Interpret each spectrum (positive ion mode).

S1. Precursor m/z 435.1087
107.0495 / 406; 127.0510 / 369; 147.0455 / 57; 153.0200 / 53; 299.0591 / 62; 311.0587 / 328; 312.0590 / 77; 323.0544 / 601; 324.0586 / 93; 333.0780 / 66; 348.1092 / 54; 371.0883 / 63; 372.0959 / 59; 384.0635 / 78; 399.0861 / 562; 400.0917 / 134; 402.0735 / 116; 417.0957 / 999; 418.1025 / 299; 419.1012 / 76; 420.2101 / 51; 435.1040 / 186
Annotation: Formula candidates: C23H14F3N4O2+, score 0.25. Fragments with one fitting formula: 127.0510 C5H7N2O2+, 107.0495 C7H7O+. RT 245 s.

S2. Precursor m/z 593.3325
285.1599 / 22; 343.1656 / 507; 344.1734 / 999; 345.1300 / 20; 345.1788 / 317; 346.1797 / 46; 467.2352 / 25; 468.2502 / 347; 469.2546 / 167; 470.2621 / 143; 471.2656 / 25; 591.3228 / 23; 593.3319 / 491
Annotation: Fragments: 468.2502 C26H34N3O5+, 343.1656 C19H23N2O4+. C33H45N4O6+; most likely C33H44N4O6 as [M+H]+. No structure assigned. Estimated probability 0.87. RT 248 s.
Possible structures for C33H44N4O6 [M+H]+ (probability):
- CCC1=C(C)C(=O)NC1CC1=NC(=Cc2[nH]c(CC3NC(=O)C(CC)C3C)c(C)c2CCC(=O)O)C(CCC(=O)O)=C1C (in silico) 0.12
- CCC=C(C)C(Cc1[nH]c(C=C2N=C(CC3NC(=O)C(C)=C3CC)C(C)=C2CCC(=O)O)c(CCC(=O)O)c1C)NC=O 0.04
- something else 0.84

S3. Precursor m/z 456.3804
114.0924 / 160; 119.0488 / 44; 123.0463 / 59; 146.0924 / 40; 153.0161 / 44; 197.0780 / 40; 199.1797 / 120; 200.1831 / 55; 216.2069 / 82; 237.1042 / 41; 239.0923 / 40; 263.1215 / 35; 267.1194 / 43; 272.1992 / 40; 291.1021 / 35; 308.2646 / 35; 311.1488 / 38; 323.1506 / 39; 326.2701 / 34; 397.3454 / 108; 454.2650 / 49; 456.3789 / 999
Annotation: Fragments with one fitting formula: 146.0924 C5H12N3O2+, 114.0924 C6H12NO+. RT 266 s.

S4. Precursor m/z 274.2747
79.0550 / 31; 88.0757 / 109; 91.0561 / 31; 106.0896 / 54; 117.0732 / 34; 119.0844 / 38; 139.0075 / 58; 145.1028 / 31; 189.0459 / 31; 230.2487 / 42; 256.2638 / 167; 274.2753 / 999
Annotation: [M+H]+ of C16H35NO2; a weak lead is Lauryldiethanolamine, CCCCCCCCCCCCN(CCO)CCO or something close to it. Estimated probability 0.53. RT 310 s.
Possible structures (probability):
- Lauryldiethanolamine, CCCCCCCCCCCCN(CCO)CCO as [M+H]+ 0.49
- Palmitic acid, CCCCCCCCCCCCCCCC(=O)O as [M+NH4]+ 0.09
- something else 0.42

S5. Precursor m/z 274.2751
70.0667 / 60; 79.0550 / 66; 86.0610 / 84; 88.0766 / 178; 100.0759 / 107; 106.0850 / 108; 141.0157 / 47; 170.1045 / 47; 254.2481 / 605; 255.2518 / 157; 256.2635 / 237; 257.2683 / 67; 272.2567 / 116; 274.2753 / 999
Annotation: Composition C16H36NO2+; not identified further. RT 319 s.

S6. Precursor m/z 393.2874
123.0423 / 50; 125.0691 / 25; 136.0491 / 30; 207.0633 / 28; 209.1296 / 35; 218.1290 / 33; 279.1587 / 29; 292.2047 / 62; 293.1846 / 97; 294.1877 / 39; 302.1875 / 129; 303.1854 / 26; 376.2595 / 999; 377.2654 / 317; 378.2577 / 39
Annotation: Tentatively CC(C)(C)C(=O)Nc1cc(NC(=O)C(C)(C)C)cc(NC(=O)C(C)(C)C)c1 (C21H33N3O3, [M+NH4]+). Estimated probability 0.66. RT 331 s.
Possible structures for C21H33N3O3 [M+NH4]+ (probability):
- CC(C)(C)C(=O)Nc1cc(NC(=O)C(C)(C)C)cc(NC(=O)C(C)(C)C)c1 0.66
- N-[3,5-bis(2-methylbutanoylamino)phenyl]-2-methylbutanamide, CCC(C)C(=O)Nc1cc(NC(=O)C(C)CC)cc(NC(=O)C(C)CC)c1 0.05
- something else 0.29

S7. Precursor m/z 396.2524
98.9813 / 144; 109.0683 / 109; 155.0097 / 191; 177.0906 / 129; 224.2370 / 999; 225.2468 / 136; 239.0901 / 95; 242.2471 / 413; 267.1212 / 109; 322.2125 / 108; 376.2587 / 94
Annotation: Best ion formula, uncertain: C18H39NO6P+. A better scan would help confirm this. RT 338 s.

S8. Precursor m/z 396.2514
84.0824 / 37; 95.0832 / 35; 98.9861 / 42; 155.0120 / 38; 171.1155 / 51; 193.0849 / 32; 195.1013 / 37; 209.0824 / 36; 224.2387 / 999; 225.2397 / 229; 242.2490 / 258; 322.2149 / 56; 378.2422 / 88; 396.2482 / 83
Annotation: Peaks explained: 378.2422 C18H37NO5P+, 322.2149 C15H33NO4P+, 242.2490 C15H32NO+, 224.2387 C15H30N+. C18H39NO6P+; most likely C18H38NO6P as [M+H]+. No structure assigned. Estimated probability 0.80. RT 342 s.

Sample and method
Source: Rhinoceros unicornis
Mass spectrometer: maXis
Study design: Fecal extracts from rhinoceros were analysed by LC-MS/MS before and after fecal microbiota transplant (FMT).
Extract: methanol
Material: feces
Method: maXis C18 UHPLC positive
Dataset: SD Zoo - Rhino FMT - Maxis
Accession: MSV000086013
